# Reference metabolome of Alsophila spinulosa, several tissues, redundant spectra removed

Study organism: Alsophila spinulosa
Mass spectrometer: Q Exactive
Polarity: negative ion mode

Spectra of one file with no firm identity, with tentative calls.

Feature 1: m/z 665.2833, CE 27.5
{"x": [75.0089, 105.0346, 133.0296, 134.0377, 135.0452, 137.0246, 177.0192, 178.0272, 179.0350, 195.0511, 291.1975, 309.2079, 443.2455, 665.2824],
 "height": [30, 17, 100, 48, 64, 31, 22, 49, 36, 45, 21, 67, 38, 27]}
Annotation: Tentative formulas, best first: C33H45O14- (100% of fragment height). Fragments with one fitting formula: 75.0089 C2H3O3-.

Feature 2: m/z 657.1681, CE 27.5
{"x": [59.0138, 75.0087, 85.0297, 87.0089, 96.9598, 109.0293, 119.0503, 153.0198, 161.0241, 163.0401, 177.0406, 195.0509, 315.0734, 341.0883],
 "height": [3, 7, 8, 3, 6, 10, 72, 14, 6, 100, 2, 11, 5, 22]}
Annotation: Ion formula probably C28H33O18-. (p = 0.51).
Peaks:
341.0883 C15H17O9-
315.0734 C13H15O9-
195.0509 C6H11O7-
163.0401 C9H7O3-
161.0241 C9H5O3-
153.0198 C7H5O4-
119.0503 C8H7O-
109.0293 C6H5O2-
85.0297 C4H5O2-
75.0087 C2H3O3-

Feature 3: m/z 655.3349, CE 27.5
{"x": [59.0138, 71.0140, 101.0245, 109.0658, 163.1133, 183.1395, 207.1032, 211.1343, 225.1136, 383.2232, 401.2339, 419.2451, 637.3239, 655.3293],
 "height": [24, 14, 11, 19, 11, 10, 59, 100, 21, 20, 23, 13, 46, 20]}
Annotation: Ion formula probably C33H51O13-. (p = 0.81).
Peaks:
655.3293 C33H51O13- precursor
637.3239 C33H49O12- (H2O lost)
419.2451 C24H35O6-
401.2339 C24H33O5-
383.2232 C24H31O4-
225.1136 C12H17O4-
211.1343 C12H19O3-
207.1032 C12H15O3-
183.1395 C11H19O2-
163.1133 C11H15O-
109.0658 C7H9O-
101.0245 C4H5O3-
71.0140 C3H3O2-
59.0138 C2H3O2-
